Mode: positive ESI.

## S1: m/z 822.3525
m/z 822.3558 [100] [precursor] 636.2751 [17] 574.5728 [6] 539.2232 [12] 522.1983 [23] 494.2036 [5] 204.0860 [11] [C7H11N5NaO+] 186.0102 [5] 75.8972 [4].
Which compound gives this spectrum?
Likely formula C40H49N9O9 ([M+Na]+, ion C40H49N9NaO9+). Another ion of the same compound would help confirm this. Confidence 0.88. RT 5.0 min.

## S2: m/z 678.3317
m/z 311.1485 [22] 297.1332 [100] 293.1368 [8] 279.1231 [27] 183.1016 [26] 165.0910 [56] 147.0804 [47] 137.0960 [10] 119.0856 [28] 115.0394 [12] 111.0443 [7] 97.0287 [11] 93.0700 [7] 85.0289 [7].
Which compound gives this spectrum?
Tentative formulas, best first: C31H52NO15+ (score 0.52, explains 97%). Top candidate: [M+NH4]+ of C31H48O15. Assuming C31H52NO15+: peaks explained: 311.1485 C16H23O6+, 297.1332 C15H21O6+, 279.1231 C15H19O5+, 183.1016 C10H15O3+, 165.0910 C10H13O2+, 147.0804 C10H11O+, 137.0960 C9H13O+, 119.0856 C9H11+, 115.0394 C5H7O3+, 111.0443 C6H7O2+, 97.0287 C5H5O2+, 93.0700 C7H9+, 85.0289 C4H5O2+. RT 5.0 min.

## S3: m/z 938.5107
m/z 746.2243 [4] 501.7717 [3] 468.1700 [7] 336.1281 [25] [C13H22NO9+] 222.0975 [11] [C8H16NO6+] 204.0865 [100] [C8H14NO5+] 186.0761 [9] [C8H12NO4+] 168.0653 [10] [C8H10NO3+] 138.0551 [7] [C7H8NO2+] 133.0049 [3] 126.0551 [27] [C6H8NO2+] 97.0287 [3] 95.0856 [4] 82.9052 [3].
Annotation?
Tentatively CC(=O)NC1C(OC2CCC3(C)C(CCC4(C)C3CC=C3C5CC(C)(C)C6CC5(C(=O)O6)C(O)CC34C)C2(C)C)OC(COC2OCC(O)C(O)C2OC2OCC(O)C(O)C2O)C(O)C1O or a related isomer (C48H75NO17, [M+H]+). Likely class: Prenol lipids. Confidence 0.53. RT 5.0 min.
Ranked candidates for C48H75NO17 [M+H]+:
CC(=O)NC1C(OC2CCC3(C)C(CCC4(C)C3CC=C3C5CC(C)(C)C6CC5(C(=O)O6)C(O)CC34C)C2(C)C)OC(COC2OCC(O)C(O)C2OC2OCC(O)C(O)C2O)C(O)C1O (18%)
not listed (82%)

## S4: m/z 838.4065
m/z 311.1488 [100] [C16H23O6+] 293.1387 [39] [C16H21O5+] 281.1386 [8] [C15H21O5+] 275.1271 [9] [C16H19O4+] 204.0865 [11] [C8H14NO5+] 183.1023 [13] [C10H15O3+] 165.0909 [39] [C10H13O2+] 147.0804 [28] [C10H11O+] 129.0546 [17] [C6H9O3+] 121.1011 [8] 119.0858 [16] [C9H11+] 111.0443 [17] [C6H7O2+] 93.0703 [8] [C7H9+] 85.0290 [9] [C4H5O2+].
Annotation?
Best ion formula, uncertain: C38H64NO19+. Confidence 0.51. RT 5.1 min.

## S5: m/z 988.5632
m/z 746.1649 [4] 453.3377 [3] 336.2274 [3] 336.1280 [27] 222.0969 [8] [C8H16NO6+] 207.0659 [3] 204.0866 [100] [C8H14NO5+] 186.0767 [11] [C8H12NO4+] 168.0656 [15] [C8H10NO3+] 138.0550 [14] [C7H8NO2+] 126.0550 [37] [C6H8NO2+] 84.0450 [5] [C4H6NO+] 82.9068 [3] 73.0292 [4] [C3H5O2+].
Best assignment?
Best ion formula, uncertain: C53H82NO16+. Confidence 0.51. RT 5.1 min.

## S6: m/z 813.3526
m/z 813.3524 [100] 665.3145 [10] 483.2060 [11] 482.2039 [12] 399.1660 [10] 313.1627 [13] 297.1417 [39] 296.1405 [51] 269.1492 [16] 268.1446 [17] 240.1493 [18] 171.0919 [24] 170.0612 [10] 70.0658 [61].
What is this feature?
By mass alone: 171.0919 C11H11N2+, 70.0658 C4H8N+. RT 5.1 min.

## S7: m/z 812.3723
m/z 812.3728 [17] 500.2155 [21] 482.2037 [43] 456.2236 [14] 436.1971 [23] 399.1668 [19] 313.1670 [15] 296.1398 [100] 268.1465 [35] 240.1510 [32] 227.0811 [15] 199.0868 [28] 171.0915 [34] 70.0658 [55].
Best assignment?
By mass alone: 171.0915 C11H11N2+, 70.0658 C4H8N+. RT 5.1 min.

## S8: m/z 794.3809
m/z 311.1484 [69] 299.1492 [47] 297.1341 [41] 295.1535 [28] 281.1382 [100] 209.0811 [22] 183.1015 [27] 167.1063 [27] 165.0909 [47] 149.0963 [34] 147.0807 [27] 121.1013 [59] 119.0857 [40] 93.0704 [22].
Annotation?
By mass alone: 119.0857 C9H11+, 93.0704 C7H9+. RT 5.2 min.

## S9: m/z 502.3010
m/z 485.2746 [97] [C25H41O9+ (NH3 lost)] 323.2217 [39] [C19H31O4+] 305.2111 [100] [C19H29O3+] 293.2107 [16] [C18H29O3+] 287.2006 [43] 275.2003 [27] [C18H27O2+] 269.1898 [29] [C19H25O+] 251.1797 [15] [C19H23+] 227.1792 [8] [C17H23+] 183.1017 [31] [C10H15O3+] 175.1481 [12] [C13H19+] 159.1171 [20] [C12H15+] 135.1169 [38] [C10H15+] 85.0289 [14] [C4H5O2+].
What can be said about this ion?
Best ion formula, uncertain: C25H44NO9+. Confidence 0.83. RT 5.2 min.

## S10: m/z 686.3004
m/z 325.1440 [13] [C20H21O4+] 311.1484 [37] [C16H23O6+] 293.1380 [20] [C16H21O5+] 177.0547 [11] [C10H9O3+] 167.1067 [47] [C10H15O2+] 163.0753 [10] [C10H11O2+] 149.0961 [62] [C10H13O+] 127.0390 [11] [C6H7O3+] 121.1013 [100] 121.0652 [12] [C8H9O+] 119.0856 [20] [C9H11+] 109.0289 [7] [C6H5O2+] 107.0857 [16] [C8H11+] 93.0703 [33] [C7H9+].
Which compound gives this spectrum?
Likely formula C32H44O15 ([M+NH4]+, ion C32H48NO15+). Confidence 0.83. RT 5.2 min.

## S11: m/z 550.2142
m/z 550.2142 [28] [precursor] 532.2031 [5] [C23H34NO13+ (H2O lost)] 299.1488 [37] [C15H23O6+] 281.1382 [23] [C15H21O5+] 252.0725 [100] [C8H14NO8+] 234.0617 [3] 191.1066 [4] 167.1065 [2] 149.0961 [9] [C10H13O+] 139.1118 [2] 121.1014 [17] 95.0494 [2] 93.0704 [9] [C7H9+] 69.0341 [3].
What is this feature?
Best ion formula, uncertain: C23H36NO14+. A better scan would help confirm this. Confidence 0.68. RT 5.2 min.

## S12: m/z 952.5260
m/z 482.1873 [5] [C19H32NO13+] 453.3346 [3] 435.3278 [2] 350.1439 [13] [C14H24NO9+] 336.1302 [3] 222.0972 [13] [C8H16NO6+] 204.0865 [100] [C8H14NO5+] 191.1795 [3] 186.0760 [10] [C8H12NO4+] 168.0654 [8] [C8H10NO3+] 138.0551 [8] [C7H8NO2+] 126.0551 [25] [C6H8NO2+] 84.0448 [3] 75.0447 [3].
Annotation?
Tentatively porsapogenin 7, CC(=O)NC1C(OC2CCC3(C)C(CCC4(C)C3CC=C3C5CC(C)(C)C6CC5(C(=O)O6)C(O)CC34C)C2(C)C)OC(COC2OC(C)C(O)C(O)C2OC2OCC(O)C(O)C2O)C(O)C1O or a related isomer (C49H77NO17, [M+H]+). Confidence 0.51. RT 5.3 min.

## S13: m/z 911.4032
m/z 500.2141 [95] 482.2033 [100] 456.2257 [26] 454.2090 [29] 438.2171 [23] 436.1970 [36] 399.1662 [30] 395.1716 [23] 281.1281 [26] 204.1131 [26] [C11H14N3O+] 181.0973 [18] [C9H13N2O2+] 170.0597 [15] [C11H8NO+] 169.0760 [27] [C11H9N2+] 159.0918 [44] [C10H11N2+].
Identity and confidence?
Best ion formula, uncertain: C45H55N10O11+. Confidence 0.63. RT 5.4 min.

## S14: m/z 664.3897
m/z 323.2579 [23] [C20H35O3+] 305.2474 [100] [C20H33O2+] 293.2476 [8] [C19H33O2+] 287.2370 [10] [C20H31O+] 223.1691 [11] [C14H23O2+] 209.1537 [16] [C13H21O2+] 149.1324 [13] [C11H17+] 145.0495 [11] [C6H9O4+] 135.1169 [14] [C10H15+] 123.1169 [8] [C9H15+] 121.1013 [8] 109.1015 [18] [C8H13+] 95.0860 [14] [C7H11+] 85.0289 [11] [C4H5O2+].
What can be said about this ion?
Likely formula C32H54O13 ([M+NH4]+, ion C32H58NO13+). Confidence 0.81. RT 5.5 min.
Ranked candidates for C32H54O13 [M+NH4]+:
Kaurane-glup-glup, CC1(C)C(OC2OC(CO)C(O)C(O)C2O)CCC2(C)C3CCC4CC3(CCC12)CC4(O)COC1OC(CO)C(O)C(O)C1O (10%)
not listed (90%)

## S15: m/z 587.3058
m/z 411.2732 [7] [C23H39O6+] 393.2631 [100] [C23H37O5+] 375.2525 [11] [C23H35O4+] 365.2684 [77] [C22H37O4+] 347.2573 [6] [C22H35O3+] 337.2365 [6] [C20H33O4+] 319.2268 [5] [C20H31O3+] 301.2160 [17] [C20H29O2+] 291.2317 [15] [C19H31O2+] 273.2211 [16] [C19H29O+] 149.1324 [6] [C11H17+] 139.1117 [6] [C9H15O+] 121.1013 [7] 109.1014 [9] [C8H13+].
Annotation?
Best ion formula, uncertain: C29H47O12+. Confidence 0.87. RT 5.5 min.

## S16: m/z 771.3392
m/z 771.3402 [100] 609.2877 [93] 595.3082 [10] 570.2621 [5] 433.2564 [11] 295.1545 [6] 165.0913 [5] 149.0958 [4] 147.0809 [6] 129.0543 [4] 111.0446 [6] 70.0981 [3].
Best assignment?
Losses from the precursor: C6H10O5 to 609.2877, C6H8O6 to 595.3082. By mass alone: 111.0446 C6H7O2+. RT 5.5 min.

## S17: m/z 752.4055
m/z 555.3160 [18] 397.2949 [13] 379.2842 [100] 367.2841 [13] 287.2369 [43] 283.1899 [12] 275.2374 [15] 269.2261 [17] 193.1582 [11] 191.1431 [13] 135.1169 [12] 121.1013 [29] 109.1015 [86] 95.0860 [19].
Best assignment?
Tentative formulas, best first: C35H62NO16+ (score 0.65, explains 100%). Top candidate: [M+NH4]+ of C35H58O16. Assuming C35H62NO16+: fragments: 555.3160 C29H47O10+, 397.2949 C23H41O5+, 379.2842 C23H39O4+, 367.2841 C22H39O4+, 287.2369 C20H31O+, 283.1899 C16H27O4+, 275.2374 C19H31O+, 269.2261 C20H29+, 193.1582 C13H21O+, 191.1431 C13H19O+, 135.1169 C10H15+, 109.1015 C8H13+, 95.0860 C7H11+. RT 5.5 min.

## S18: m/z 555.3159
m/z 379.2843 [58] [C23H39O4+] 287.2366 [32] [C20H31O+] 269.2263 [15] [C20H29+] 193.1586 [20] [C13H21O+] 191.1431 [23] [C13H19O+] 177.1273 [27] [C12H17O+] 163.1482 [17] [C12H19+] 149.1326 [21] [C11H17+] 141.0182 [16] [C6H5O4+] 139.1118 [24] [C9H15O+] 135.1168 [19] [C10H15+] 121.1013 [29] 109.1015 [100] [C8H13+] 95.0859 [39] [C7H11+].
Annotation?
Best ion formula, uncertain: C29H47O10+. Confidence 0.81. RT 5.5 min.

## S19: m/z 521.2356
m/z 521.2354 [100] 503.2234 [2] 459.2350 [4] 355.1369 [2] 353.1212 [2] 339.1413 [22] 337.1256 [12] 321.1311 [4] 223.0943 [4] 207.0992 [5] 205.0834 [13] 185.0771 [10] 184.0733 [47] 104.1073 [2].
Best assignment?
Tentative formulas, best first: C22H37N2O12+ (score 0.23, explains 90%). RT 5.5 min.

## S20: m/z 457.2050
m/z 293.1373 [15] 165.0908 [32] [C10H13O2+] 149.0961 [19] [C10H13O+] 147.0804 [65] [C10H11O+] 129.0548 [51] [C6H9O3+] 127.0395 [14] [C6H7O3+] 121.1014 [40] 119.0858 [56] [C9H11+] 111.0444 [66] [C6H7O2+] 93.0704 [31] [C7H9+] 85.0289 [100] [C4H5O2+] 83.0497 [46] [C5H7O+] 71.0498 [45] [C4H7O+] 69.0341 [23] [C4H5O+].
Identity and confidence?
Best ion formula, uncertain: C22H33O10+. Another ion of the same compound would help confirm this. Confidence 0.66. RT 5.6 min.

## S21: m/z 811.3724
m/z 811.3720 [100] [precursor] 649.3170 [19] 569.7128 [3] 528.7978 [3] 497.2013 [19] 457.1645 [2] 353.9938 [3] 335.1464 [18] [C16H24NaO6+] 333.1352 [5] [C18H21O6+] 311.1526 [3] 204.0863 [4] 85.0293 [3] [C4H5O2+] 82.9141 [3] 78.0949 [2].
Annotation?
Tentatively Dulcoside a, C=C1CC23CCC4C(C)(C(=O)OC5OC(CO)C(O)C(O)C5O)CCCC4(C)C2CCC1(OC1OC(CO)C(O)C(O)C1OC1OC(C)C(O)C(O)C1O)C3 or a related isomer (C38H60O17, [M+Na]+). Confidence 0.51. RT 5.6 min.
Ranked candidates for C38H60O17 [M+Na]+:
Dulcoside a, C=C1CC23CCC4C(C)(C(=O)OC5OC(CO)C(O)C(O)C5O)CCCC4(C)C2CCC1(OC1OC(CO)C(O)C(O)C1OC1OC(C)C(O)C(O)C1O)C3 (36%)
C=CC(C)(CCC=C(C)C(=O)OC1C(C)OC(OC2C(OC(C)(C=C)CCC=C(C)C)OC(CO)C(O)C2O)C(O)C1O)OC1OC(CO)C(O)C(=O)C1O (4%)
not listed (60%)

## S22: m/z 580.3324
m/z 494.6995 [7] 311.1486 [80] [C16H23O6+] 293.1377 [15] [C16H21O5+] 277.1441 [7] [C16H21O4+] 191.1065 [10] [C12H15O2+] 167.1066 [69] [C10H15O2+] 154.0863 [10] [C8H12NO2+] 149.0965 [39] [C10H13O+] 127.0389 [9] [C6H7O3+] 121.1014 [100] 119.0858 [16] [C9H11+] 107.0858 [22] [C8H11+] 93.0702 [33] [C7H9+] 85.0293 [7] [C4H5O2+].
Identity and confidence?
Best ion formula, uncertain: C27H50NO12+. Confidence 0.81. RT 5.6 min.

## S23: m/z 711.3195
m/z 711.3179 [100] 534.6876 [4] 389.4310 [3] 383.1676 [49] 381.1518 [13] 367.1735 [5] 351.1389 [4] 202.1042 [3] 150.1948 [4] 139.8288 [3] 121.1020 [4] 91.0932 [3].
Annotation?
Tentative formulas, best first: C33H52NaO15+ (score 0.18, explains 60%). RT 5.7 min.

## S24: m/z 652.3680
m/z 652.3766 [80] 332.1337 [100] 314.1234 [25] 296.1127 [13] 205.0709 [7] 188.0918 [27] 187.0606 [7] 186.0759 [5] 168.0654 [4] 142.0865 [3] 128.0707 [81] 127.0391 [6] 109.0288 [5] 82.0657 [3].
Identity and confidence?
Tentative formulas, best first: C34H54NO11+ (score 0.69, explains 97%). Assuming C34H54NO11+: fragments: 332.1337 C14H22NO8+, 314.1234 C14H20NO7+, 296.1127 C14H18NO6+, 205.0709 C8H13O6+, 188.0918 C8H14NO4+, 187.0606 C8H11O5+, 186.0759 C8H12NO4+, 168.0654 C8H10NO3+, 128.0707 C6H10NO2+, 127.0391 C6H7O3+, 109.0288 C6H5O2+. RT 5.7 min.

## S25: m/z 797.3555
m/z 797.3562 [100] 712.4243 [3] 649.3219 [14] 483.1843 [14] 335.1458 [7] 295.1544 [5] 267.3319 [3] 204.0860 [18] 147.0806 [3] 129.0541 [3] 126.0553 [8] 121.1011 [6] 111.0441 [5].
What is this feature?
By mass alone: 126.0553 C6H8NO2+. RT 5.8 min.

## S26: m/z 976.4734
m/z 311.1488 [100] [C16H23O6+] 297.1329 [72] [C15H21O6+] 293.1374 [30] 281.1384 [48] [C15H21O5+] 279.1229 [24] [C15H19O5+] 183.1015 [28] [C10H15O3+] 165.0909 [59] [C10H13O2+] 149.0960 [26] [C10H13O+] 147.0804 [52] [C10H11O+] 129.0545 [16] [C6H9O3+] 121.1015 [31] 119.0855 [32] [C9H11+] 97.0287 [16] [C5H5O2+] 93.0704 [19] [C7H9+].
Which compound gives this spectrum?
Likely formula C46H70O21 ([M+NH4]+, ion C46H74NO21+). A better scan would help confirm this. Confidence 0.91. RT 5.9 min.

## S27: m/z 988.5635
m/z 453.3355 [3] 435.3252 [5] [C30H43O2+] 336.1285 [25] [C13H22NO9+] 222.0968 [8] [C8H16NO6+] 204.0865 [100] [C8H14NO5+] 191.1793 [3] 186.0760 [11] [C8H12NO4+] 168.0654 [14] [C8H10NO3+] 144.0654 [3] 138.0548 [14] [C7H8NO2+] 126.0550 [37] [C6H8NO2+] 121.1014 [2] 84.0448 [6] [C4H6NO+] 73.0291 [4] [C3H5O2+].
Annotation?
Best ion formula, uncertain: C53H82NO16+. Confidence 0.51. RT 5.9 min.

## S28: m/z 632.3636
m/z 321.2422 [89] [C20H33O3+] 303.2316 [100] [C20H31O2+] 291.2317 [58] [C19H31O2+] 273.2221 [17] [C19H29O+] 145.0495 [12] [C6H9O4+] 135.1171 [15] [C10H15+] 127.0392 [11] [C6H7O3+] 121.1013 [14] 115.0389 [15] [C5H7O3+] 109.1014 [12] [C8H13+] 97.0289 [24] [C5H5O2+] 95.0860 [14] [C7H11+] 85.0290 [22] [C4H5O2+] 73.0292 [15] [C3H5O2+].
Identity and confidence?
Likely formula C31H50O12 ([M+NH4]+, ion C31H54NO12+). Confidence 0.76. RT 5.9 min.

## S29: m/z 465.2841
m/z 465.2848 [100] [precursor] 303.2317 [14] [C20H31O2+] 285.2215 [13] [C20H29O+] 273.2211 [22] [C19H29O+] 267.2107 [7] [C20H27+] 255.2107 [9] [C19H27+] 171.1175 [3] [C13H15+] 149.0963 [5] [C10H13O+] 145.0497 [7] [C6H9O4+] 135.1169 [5] [C10H15+] 127.0391 [7] [C6H7O3+] 121.1012 [5] 97.0289 [4] [C5H5O2+] 85.0290 [10] [C4H5O2+].
Best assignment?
Best ion formula, uncertain: C26H41O7+. Another ion of the same compound would help confirm this. Confidence 0.69. RT 6.0 min.

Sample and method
Organism or sample type: Acacia paradoxa
Instrument: Orbitrap Fusion
This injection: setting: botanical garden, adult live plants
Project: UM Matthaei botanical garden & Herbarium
